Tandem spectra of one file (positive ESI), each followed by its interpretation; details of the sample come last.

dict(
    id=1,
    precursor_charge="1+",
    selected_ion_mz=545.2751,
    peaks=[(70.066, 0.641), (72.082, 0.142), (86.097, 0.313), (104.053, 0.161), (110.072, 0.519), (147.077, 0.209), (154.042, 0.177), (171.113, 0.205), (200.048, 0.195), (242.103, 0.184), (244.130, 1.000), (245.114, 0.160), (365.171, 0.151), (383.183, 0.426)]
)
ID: By mass alone: 171.113 C8H15N2O2+, 147.077 C5H11N2O3+, 110.072 C5H8N3+, 86.097 C5H12N+, 72.082 C4H10N+, 70.066 C4H8N+. Often a marker: 110.072 (histidine immonium), 86.097 (leucine or isoleucine immonium), 70.066 (proline immonium); isomers are possible. Elutes at 6.6 min.

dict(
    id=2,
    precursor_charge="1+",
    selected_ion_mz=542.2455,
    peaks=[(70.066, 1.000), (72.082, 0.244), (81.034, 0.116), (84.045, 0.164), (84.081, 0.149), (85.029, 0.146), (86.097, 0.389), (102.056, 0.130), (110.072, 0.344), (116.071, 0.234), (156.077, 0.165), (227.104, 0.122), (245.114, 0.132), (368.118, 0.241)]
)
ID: By mass alone: 156.077 C6H10N3O2+, 116.071 C5H10NO2+, 110.072 C5H8N3+, 102.056 C4H8NO2+, 86.097 C5H12N+, 85.029 C4H5O2+, 84.081 C5H10N+, 84.045 C4H6NO+, 81.034 C5H5O+, 72.082 C4H10N+, 70.066 C4H8N+. Often a marker: 110.072 (histidine immonium), 86.097 (leucine or isoleucine immonium), 84.045 (glutamate or glutamine fragment); isomers are possible. Ranked ion formulas (unconfirmed): C23H36N5O10+, score 0.13. Elutes at 6.6 min.

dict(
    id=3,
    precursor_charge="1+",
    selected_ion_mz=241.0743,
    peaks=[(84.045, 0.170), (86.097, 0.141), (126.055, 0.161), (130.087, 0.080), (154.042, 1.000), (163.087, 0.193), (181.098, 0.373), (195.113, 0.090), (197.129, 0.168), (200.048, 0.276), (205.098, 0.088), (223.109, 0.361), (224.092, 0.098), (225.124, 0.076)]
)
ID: By mass alone: 126.055 C6H8NO2+, 86.097 C5H12N+, 84.045 C4H6NO+. Often a marker: 84.045 (glutamate or glutamine fragment); isomers are possible. Elutes at 6.6 min.

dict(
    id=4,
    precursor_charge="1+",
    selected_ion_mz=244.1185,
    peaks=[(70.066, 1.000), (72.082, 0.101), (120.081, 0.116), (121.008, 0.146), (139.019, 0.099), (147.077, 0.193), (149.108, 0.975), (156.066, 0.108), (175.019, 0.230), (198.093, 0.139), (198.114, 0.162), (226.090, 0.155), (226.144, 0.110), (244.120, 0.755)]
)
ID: Ion formula probably C11H18NO5+. A better scan would help confirm this. Elutes at 6.6 min.

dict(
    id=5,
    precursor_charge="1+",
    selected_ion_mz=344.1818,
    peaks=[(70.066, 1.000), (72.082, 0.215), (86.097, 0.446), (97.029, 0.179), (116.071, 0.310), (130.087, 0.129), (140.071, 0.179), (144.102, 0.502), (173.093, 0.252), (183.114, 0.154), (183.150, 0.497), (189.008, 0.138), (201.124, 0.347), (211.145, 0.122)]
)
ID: Likely formula C15H25N3O6 ([M+H]+, ion C15H26N3O6+). (p = 0.72). Elutes at 6.6 min.
Peak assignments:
70.066: C4H8N+
72.082: C4H10N+
86.097: C5H12N+
97.029: C5H5O2+
116.071: C5H10NO2+
130.087: C6H12NO2+
140.071: C7H10NO2+
144.102: C7H14NO2+
173.093: C7H13N2O3+
183.114: C9H15N2O2+
183.150: C10H19N2O+
201.124: C9H17N2O3+
211.145: C11H19N2O2+

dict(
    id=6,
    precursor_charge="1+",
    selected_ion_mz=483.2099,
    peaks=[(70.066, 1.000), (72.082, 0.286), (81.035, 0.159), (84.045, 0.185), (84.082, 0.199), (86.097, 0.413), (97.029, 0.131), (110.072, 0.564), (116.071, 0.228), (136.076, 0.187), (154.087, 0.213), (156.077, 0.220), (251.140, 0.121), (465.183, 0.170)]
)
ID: By mass alone: 156.077 C6H10N3O2+, 154.087 C8H12NO2+, 136.076 C8H10NO+, 116.071 C5H10NO2+, 110.072 C5H8N3+, 97.029 C5H5O2+, 86.097 C5H12N+, 84.082 C5H10N+, 84.045 C4H6NO+, 72.082 C4H10N+, 70.066 C4H8N+. Often a marker: 136.076 (tyrosine immonium), 110.072 (histidine immonium), 86.097 (leucine or isoleucine immonium); isomers are possible. Elutes at 6.6 min.

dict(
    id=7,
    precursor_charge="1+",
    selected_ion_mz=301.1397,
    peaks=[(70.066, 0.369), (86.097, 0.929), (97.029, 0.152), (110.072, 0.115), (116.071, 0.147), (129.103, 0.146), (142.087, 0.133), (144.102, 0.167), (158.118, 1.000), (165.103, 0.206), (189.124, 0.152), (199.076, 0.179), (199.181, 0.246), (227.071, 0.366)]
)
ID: Ion formula probably C13H21N2O6+. This ion alone may not settle the call. (p = 0.73). Elutes at 6.6 min.
Peak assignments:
70.066: C4H8N+
86.097: C5H12N+
97.029: C5H5O2+
116.071: C5H10NO2+
129.103: C6H13N2O+
142.087: C7H12NO2+
144.102: C7H14NO2+
158.118: C8H16NO2+
165.103: C9H13N2O+
189.124: C8H17N2O3+

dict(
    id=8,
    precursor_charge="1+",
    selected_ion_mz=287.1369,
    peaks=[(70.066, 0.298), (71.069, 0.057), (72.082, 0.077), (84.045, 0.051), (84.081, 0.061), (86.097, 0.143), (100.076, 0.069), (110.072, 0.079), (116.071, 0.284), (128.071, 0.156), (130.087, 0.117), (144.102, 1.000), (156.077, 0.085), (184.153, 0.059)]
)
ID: Ion formula probably C14H20N2NaO3+. (p = 0.66). Elutes at 6.6 min.
Candidates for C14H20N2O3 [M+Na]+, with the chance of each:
Vorinostat, O=C(CCCCCCC(=O)Nc1ccccc1)NO, p=9%
Propacetamol, CCN(CC)CC(=O)Oc1ccc(NC(C)=O)cc1, p=7%
none of these, p=84%
Peak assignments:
70.066: C4H8N+
72.082: C4H10N+
84.045: C4H6NO+
84.081: C5H10N+
86.097: C5H12N+
100.076: C5H10NO+
116.071: C5H10NO2+
128.071: C6H10NO2+
130.087: C6H12NO2+
144.102: C7H14NO2+

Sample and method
Source given for the study: cereal vinegar sediment (food)
Instrument: Q Exactive HF-X
Material: cereal vinegar sediment
Method: positive mode, HSS T3, Q Exactive HF-X
Extract: 80% methanol
Project: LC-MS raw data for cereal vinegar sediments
Keywords: cereal vinegar sediment, LC-MS
